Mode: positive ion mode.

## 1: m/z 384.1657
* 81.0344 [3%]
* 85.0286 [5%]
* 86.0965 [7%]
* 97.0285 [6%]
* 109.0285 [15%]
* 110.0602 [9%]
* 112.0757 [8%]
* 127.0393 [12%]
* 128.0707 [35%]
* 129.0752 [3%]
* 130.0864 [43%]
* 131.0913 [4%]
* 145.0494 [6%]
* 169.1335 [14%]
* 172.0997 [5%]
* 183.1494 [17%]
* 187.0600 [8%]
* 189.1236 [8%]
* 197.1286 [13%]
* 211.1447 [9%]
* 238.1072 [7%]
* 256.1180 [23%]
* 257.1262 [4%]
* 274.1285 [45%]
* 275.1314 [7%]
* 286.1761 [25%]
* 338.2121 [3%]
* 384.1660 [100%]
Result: Ion formula probably C18H26NO8+. (p = 0.63). It comes off at 1.6 min.
Annotated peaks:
384.1660: C18H26NO8+ precursor
274.1285: C12H20NO6+ loss of C6H6O2
256.1180: C12H18NO5+ loss of C6H8O3
238.1072: C12H16NO4+ loss of C6H10O4
187.0600: C8H11O5+ loss of C10H15NO3
145.0494: C6H9O4+
130.0864: C6H12NO2+
128.0707: C6H10NO2+
127.0393: C6H7O3+
112.0757: C6H10NO+
110.0602: C6H8NO+
109.0285: C6H5O2+
97.0285: C5H5O2+
86.0965: C5H12N+
85.0286: C4H5O2+
81.0344: C5H5O+

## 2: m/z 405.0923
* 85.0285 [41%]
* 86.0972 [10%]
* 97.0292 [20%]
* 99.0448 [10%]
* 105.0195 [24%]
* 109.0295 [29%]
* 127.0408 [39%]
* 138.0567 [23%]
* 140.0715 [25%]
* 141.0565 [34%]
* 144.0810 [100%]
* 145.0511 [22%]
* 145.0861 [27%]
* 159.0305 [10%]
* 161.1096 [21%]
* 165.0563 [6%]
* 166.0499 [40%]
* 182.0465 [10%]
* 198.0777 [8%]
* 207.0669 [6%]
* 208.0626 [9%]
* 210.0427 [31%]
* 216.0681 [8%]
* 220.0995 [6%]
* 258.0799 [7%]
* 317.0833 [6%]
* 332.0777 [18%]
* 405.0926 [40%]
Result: By mass alone: 144.0810 C10H10N+, 140.0715 C7H10NO2+, 109.0295 C6H5O2+, 99.0448 C5H7O2+, 97.0292 C5H5O2+, 86.0972 C5H12N+, 85.0285 C4H5O2+. No confident formula. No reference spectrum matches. It comes off at 1.4 min.

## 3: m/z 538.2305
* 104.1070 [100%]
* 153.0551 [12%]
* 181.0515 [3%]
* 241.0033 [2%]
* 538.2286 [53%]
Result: By mass alone: 153.0551 C8H9O3+, 104.1070 C5H14NO+. Often a marker: 104.1070 (choline); isomers are possible. No confident formula. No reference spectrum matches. It comes off at 1.4 min.

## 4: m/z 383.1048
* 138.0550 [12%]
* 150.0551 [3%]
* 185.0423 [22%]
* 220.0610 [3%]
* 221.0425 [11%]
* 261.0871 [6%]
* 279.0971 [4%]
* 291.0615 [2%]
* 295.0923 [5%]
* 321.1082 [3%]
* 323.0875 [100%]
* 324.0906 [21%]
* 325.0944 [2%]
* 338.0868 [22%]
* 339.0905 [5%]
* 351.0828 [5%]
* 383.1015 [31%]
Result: Ion formula probably C13H24N2O7PS+. Another ion of the same compound would help confirm this. Much of the strong signal is not assigned to this ion. It comes off at 1.4 min.

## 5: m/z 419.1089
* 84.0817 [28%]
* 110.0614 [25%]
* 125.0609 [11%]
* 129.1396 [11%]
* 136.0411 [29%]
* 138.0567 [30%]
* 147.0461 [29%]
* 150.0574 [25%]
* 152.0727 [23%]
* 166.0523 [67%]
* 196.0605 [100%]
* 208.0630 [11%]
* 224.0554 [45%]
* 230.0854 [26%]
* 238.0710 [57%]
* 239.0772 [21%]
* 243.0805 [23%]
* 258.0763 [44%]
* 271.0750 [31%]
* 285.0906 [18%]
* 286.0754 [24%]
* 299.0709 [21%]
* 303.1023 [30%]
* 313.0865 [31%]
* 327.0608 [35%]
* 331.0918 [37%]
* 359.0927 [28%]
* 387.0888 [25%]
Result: Probably not a sample metabolite as such: calcium adduct ion, CaC15H25NO10+. (p = 0.70). It comes off at 1.7 min.

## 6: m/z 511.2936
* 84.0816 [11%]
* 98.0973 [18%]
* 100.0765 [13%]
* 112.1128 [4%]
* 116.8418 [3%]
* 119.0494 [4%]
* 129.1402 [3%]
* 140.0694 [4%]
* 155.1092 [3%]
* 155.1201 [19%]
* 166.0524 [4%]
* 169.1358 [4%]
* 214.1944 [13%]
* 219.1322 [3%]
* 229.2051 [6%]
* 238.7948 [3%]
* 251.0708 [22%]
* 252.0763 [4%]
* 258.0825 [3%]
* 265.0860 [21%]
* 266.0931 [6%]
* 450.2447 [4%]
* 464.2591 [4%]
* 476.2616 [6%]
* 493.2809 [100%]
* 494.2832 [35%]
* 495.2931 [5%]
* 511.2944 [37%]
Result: C28H39N4O5+; most likely C28H38N4O5 as [M+H]+. No structure assigned. This scan alone may not settle the call. (p = 0.76). It comes off at 1.3 min.
Annotated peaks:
511.2944: C28H39N4O5+ precursor
493.2809: C28H37N4O4+ loss of H2O
266.0931: C15H12N3O2+
265.0860: C17H13O3+
251.0708: C16H11O3+
119.0494: C8H7O+
112.1128: C7H14N+
100.0765: C5H10NO+
98.0973: C6H12N+
84.0816: C5H10N+

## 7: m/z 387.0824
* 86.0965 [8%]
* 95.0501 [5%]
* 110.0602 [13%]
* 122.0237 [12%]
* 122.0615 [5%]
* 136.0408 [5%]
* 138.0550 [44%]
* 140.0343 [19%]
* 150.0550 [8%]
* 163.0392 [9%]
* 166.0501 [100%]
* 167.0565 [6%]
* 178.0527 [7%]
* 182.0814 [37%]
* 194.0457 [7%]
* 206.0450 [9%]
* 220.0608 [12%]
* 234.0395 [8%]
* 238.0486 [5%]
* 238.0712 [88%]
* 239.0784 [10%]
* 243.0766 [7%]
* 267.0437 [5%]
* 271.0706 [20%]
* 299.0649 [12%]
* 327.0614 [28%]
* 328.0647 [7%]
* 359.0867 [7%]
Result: Ion formula probably C18H15N2O8+. Another ion of the same compound would help confirm this. (p = 0.72). It comes off at 1.7 min.
Annotated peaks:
359.0867: C17H15N2O7+ loss of CO
327.0614: C16H11N2O6+ loss of C2H4O2
299.0649: C15H11N2O5+ loss of C3H4O3
271.0706: C14H11N2O4+ loss of C4H4O4
243.0766: C13H11N2O3+ loss of C5H4O5
238.0486: C14H8NO3+ loss of C4H7NO5
234.0395: C11H8NO5+ loss of C7H7NO3
220.0608: C11H10NO4+ loss of C7H5NO4
206.0450: C10H8NO4+ loss of C8H7NO4
194.0457: C9H8NO4+ loss of C9H7NO4
166.0501: C8H8NO3+
163.0392: C9H7O3+
150.0550: C8H8NO2+
140.0343: C6H6NO3+
138.0550: C7H8NO2+
122.0237: C6H4NO2+
110.0602: C6H8NO+
95.0501: C6H7O+

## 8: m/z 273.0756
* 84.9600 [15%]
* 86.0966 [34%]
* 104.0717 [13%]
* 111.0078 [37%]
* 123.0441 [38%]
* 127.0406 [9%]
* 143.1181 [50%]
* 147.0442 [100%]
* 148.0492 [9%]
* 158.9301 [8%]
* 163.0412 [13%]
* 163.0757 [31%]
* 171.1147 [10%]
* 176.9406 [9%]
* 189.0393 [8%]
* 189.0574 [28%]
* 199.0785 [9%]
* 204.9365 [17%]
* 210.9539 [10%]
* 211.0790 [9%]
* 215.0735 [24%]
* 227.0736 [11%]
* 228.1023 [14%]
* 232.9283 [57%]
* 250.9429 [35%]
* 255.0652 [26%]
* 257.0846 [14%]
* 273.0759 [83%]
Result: Losses from the precursor: H2O to 255.0652. By mass alone: 111.0078 C5H3O3+, 86.0966 C5H12N+. Often a marker: 86.0966 (leucine or isoleucine immonium); isomers are possible. No confident formula. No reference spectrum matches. It comes off at 1.7 min.

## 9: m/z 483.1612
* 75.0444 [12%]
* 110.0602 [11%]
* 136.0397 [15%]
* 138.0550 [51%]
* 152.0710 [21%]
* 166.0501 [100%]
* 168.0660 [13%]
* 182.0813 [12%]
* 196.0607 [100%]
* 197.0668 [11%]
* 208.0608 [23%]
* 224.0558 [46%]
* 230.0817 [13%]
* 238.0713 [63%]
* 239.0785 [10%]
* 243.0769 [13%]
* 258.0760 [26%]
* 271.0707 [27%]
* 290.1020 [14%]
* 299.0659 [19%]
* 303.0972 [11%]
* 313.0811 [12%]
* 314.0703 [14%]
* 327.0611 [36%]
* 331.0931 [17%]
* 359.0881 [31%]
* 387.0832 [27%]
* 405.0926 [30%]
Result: Losses from the precursor: C6H12O6 to 303.0972. By mass alone: 168.0660 C8H10NO3+, 152.0710 C8H10NO2+, 75.0444 C3H7O2+. No confident formula. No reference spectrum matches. It comes off at 1.6 min.

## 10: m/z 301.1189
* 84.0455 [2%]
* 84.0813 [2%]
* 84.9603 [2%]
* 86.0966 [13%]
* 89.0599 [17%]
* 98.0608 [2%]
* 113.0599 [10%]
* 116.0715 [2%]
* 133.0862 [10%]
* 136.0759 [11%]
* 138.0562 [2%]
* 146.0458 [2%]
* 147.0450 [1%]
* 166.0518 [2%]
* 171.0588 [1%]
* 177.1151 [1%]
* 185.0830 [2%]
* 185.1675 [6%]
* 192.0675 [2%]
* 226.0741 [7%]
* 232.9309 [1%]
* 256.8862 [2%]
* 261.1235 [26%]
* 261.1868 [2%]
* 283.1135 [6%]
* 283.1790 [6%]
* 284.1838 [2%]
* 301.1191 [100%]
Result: Ion formula probably C16H17N2O4+. (p = 0.61). It comes off at 1.5 min.
Annotated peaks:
301.1191: C16H17N2O4+ precursor
226.0741: C13H10N2O2+•
147.0450: C9H7O2+ loss of C7H10N2O2
146.0458: C5H8NO4+ loss of C11H9N
136.0759: C8H10NO+ loss of C8H7NO3
116.0715: C5H10NO2+ loss of C11H7NO2
113.0599: C6H9O2+ loss of C10H8N2O2
98.0608: C5H8NO+
84.0813: C5H10N+
84.0455: C4H6NO+

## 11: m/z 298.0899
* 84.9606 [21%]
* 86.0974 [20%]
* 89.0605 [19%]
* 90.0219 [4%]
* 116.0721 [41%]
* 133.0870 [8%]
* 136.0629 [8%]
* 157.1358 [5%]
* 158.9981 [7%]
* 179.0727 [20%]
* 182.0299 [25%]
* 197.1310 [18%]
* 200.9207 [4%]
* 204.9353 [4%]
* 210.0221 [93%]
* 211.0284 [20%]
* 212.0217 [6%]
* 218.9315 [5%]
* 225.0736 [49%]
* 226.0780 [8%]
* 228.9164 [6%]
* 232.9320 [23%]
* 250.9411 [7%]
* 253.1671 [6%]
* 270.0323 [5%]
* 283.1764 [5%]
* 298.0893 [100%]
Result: Ion formula probably C11H17NNaO7+. Another ion of the same compound would help confirm this. Much of the strong signal is not assigned to this ion. It comes off at 1.6 min.

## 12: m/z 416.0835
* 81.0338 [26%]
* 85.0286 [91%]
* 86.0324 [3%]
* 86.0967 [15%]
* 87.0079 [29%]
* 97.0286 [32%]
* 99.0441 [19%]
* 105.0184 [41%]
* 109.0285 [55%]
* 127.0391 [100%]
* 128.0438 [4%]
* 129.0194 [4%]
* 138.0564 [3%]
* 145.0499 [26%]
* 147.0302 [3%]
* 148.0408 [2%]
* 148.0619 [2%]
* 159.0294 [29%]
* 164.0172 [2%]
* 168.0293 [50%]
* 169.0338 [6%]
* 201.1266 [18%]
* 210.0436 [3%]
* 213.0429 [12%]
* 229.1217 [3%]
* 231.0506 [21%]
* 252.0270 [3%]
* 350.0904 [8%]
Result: C16H18NO12+; most likely C16H17NO12 as [M+H]+. No structure assigned. (p = 0.81). It comes off at 1.6 min.
Annotated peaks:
231.0506: C9H11O7+ loss of C7H7NO5
213.0429: C12H7NO3+•
168.0293: C7H6NO4+
159.0294: C6H7O5+
145.0499: C6H9O4+
127.0391: C6H7O3+
109.0285: C6H5O2+
105.0184: C3H5O4+
99.0441: C5H7O2+
97.0286: C5H5O2+
87.0079: C3H3O3+
86.0967: C5H12N+
85.0286: C4H5O2+
81.0338: C5H5O+

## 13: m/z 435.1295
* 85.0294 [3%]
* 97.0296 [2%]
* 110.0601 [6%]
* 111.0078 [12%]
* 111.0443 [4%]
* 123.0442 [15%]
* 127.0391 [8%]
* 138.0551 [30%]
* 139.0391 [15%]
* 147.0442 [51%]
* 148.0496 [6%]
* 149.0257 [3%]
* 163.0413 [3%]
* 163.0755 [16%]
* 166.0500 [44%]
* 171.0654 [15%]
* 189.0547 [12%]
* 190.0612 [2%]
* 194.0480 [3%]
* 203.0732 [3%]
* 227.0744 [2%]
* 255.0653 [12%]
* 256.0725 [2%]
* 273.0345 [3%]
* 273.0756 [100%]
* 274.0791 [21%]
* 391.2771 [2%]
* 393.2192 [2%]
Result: C21H23O10+; most likely C21H22O10 as [M+H]+. No structure assigned. (p = 0.86). It comes off at 1.6 min.
Annotated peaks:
273.0756: C15H13O5+ loss of C6H10O5
255.0653: C15H11O4+ loss of C6H12O6
189.0547: C11H9O3+
171.0654: C8H11O4+
163.0755: C10H11O2+
147.0442: C9H7O2+
139.0391: C7H7O3+
127.0391: C6H7O3+
123.0442: C7H7O2+
111.0078: C5H3O3+

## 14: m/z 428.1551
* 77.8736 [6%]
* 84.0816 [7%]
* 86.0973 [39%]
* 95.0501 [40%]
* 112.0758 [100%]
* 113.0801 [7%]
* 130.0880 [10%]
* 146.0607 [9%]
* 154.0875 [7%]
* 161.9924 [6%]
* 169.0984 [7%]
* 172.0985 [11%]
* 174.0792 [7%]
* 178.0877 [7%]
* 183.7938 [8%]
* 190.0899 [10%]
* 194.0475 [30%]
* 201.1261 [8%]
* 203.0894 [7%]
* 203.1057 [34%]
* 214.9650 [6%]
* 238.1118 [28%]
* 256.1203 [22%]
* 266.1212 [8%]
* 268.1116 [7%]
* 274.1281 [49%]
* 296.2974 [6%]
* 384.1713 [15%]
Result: By mass alone: 95.0501 C6H7O+, 86.0973 C5H12N+, 84.0816 C5H10N+. Often a marker: 86.0973 (leucine or isoleucine immonium); isomers are possible. No confident formula. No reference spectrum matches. It comes off at 1.6 min.

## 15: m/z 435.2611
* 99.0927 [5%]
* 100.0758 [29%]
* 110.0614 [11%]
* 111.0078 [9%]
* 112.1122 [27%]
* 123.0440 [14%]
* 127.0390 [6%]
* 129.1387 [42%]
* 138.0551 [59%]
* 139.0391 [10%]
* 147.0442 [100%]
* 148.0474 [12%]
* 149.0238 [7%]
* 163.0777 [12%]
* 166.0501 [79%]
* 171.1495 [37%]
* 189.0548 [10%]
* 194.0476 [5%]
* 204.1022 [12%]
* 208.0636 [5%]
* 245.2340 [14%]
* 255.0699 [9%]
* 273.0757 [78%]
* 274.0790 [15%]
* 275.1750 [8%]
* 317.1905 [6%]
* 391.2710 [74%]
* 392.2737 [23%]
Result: C22H35N4O5+; most likely C22H34N4O5 as [M+H]+. No structure assigned. Likely class: Cinnamic acids and derivatives. This scan alone may not settle the call. (p = 0.80). It comes off at 1.5 min.
Annotated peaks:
391.2710: C21H35N4O3+ loss of CO2
275.1750: C16H23N2O2+ loss of C6H12N2O3
245.2340: C12H29N4O+ loss of C10H6O4
204.1022: C12H14NO2+
189.0548: C11H9O3+
171.1495: C9H19N2O+
166.0501: C8H8NO3+
149.0238: C8H5O3+
147.0442: C9H7O2+
139.0391: C7H7O3+
138.0551: C7H8NO2+
129.1387: C7H17N2+
127.0390: C6H7O3+
123.0440: C7H7O2+
112.1122: C7H14N+
111.0078: C5H3O3+
100.0758: C5H10NO+
99.0927: C5H11N2+
Structure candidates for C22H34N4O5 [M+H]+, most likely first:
NCCCN(CCCCNCCCNC(=O)CC(=O)O)C(=O)C=Cc1ccc(O)cc1 (in silico) (0.07)
O=C(O)CC(=O)NCCCNCCCCNCCCNC(=O)C=Cc1ccc(O)cc1 (in silico) (0.04)
something else (0.89)

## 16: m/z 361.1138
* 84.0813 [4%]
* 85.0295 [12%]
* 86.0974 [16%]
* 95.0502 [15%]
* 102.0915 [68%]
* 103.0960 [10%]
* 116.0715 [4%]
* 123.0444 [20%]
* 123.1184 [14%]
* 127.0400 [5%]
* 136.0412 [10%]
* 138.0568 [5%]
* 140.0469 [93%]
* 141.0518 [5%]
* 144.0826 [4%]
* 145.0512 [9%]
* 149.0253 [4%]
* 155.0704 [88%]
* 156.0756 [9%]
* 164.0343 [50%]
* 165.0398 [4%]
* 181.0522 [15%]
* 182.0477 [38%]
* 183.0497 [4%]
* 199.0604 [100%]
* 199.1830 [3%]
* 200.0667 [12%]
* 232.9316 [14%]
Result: Losses from the precursor: C6H10O5 to 199.0604. By mass alone: 95.0502 C6H7O+, 86.0974 C5H12N+, 85.0295 C4H5O2+. Often a marker: 86.0974 (leucine or isoleucine immonium); isomers are possible. No confident formula. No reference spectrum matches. It comes off at 1.4 min.

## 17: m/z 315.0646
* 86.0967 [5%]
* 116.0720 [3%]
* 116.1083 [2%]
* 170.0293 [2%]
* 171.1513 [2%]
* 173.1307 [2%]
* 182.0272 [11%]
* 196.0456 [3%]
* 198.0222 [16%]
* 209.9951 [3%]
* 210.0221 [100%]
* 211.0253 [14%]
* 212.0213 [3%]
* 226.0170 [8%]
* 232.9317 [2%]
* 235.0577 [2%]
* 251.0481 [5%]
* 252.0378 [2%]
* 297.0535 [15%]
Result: Losses from the precursor: H2O to 297.0535. Tentative formulas, best first: C12H15N2O6S+ 0.72. The first would be C12H14N2O6S as [M+H]+. If C12H15N2O6S+: main product ions: 297.0535 C12H13N2O5S+, 251.0481 C11H11N2O3S+, 226.0170 C9H8NO4S+, 210.0221 C9H8NO3S+, 198.0222 C8H8NO3S+, 182.0272 C8H8NO2S+. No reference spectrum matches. It comes off at 1.6 min.

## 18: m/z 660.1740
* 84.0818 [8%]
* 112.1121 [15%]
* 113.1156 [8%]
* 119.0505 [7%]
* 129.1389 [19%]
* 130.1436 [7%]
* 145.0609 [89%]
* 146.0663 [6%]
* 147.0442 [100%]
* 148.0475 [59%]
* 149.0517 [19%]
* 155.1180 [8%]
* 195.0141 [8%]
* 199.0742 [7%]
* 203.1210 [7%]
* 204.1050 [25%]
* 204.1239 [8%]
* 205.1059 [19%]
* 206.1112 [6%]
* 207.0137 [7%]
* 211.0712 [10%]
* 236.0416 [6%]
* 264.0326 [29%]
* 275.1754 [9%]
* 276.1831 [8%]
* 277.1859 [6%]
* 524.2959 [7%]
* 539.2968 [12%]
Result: C26H34N3O15S+; most likely C26H33N3O15S as [M+H]+. No structure assigned. Likely class: Carboxylic acids and derivatives. This scan alone may not settle the call. (p = 0.79). It comes off at 1.7 min.
Annotated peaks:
275.1754: C16H23N2O2+
236.0416: C7H10NO8+
211.0712: C9H11N2O4+
207.0137: C6H7O8+
204.1239: C9H18NO4+
204.1050: C9H18NO2S+
203.1210: C9H19N2OS+
195.0141: C5H7O8+
155.1180: C8H15N2O+
147.0442: C9H7O2+
145.0609: C5H9N2O3+
129.1389: C7H17N2+
112.1121: C7H14N+
84.0818: C5H10N+

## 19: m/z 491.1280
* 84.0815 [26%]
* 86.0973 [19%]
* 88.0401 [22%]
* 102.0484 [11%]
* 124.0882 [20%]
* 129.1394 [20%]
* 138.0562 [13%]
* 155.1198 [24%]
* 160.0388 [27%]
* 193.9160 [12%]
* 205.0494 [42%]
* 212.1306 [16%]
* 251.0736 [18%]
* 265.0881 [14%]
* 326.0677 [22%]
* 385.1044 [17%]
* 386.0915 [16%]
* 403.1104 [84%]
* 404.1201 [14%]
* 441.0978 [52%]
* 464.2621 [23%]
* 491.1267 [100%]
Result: By mass alone: 129.1394 C7H17N2+, 88.0401 C3H6NO2+, 86.0973 C5H12N+, 84.0815 C5H10N+. Often a marker: 86.0973 (leucine or isoleucine immonium), 84.0815 (lysine or pipecolate immonium); isomers are possible. No confident formula. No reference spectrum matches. It comes off at 1.6 min.

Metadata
Source: Zea mays
Acquired on: Q-Exactive
Preparation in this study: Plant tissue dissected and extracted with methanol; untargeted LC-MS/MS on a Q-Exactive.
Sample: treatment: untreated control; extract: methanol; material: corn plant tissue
Dataset: Corn-Bacillus Interaction V
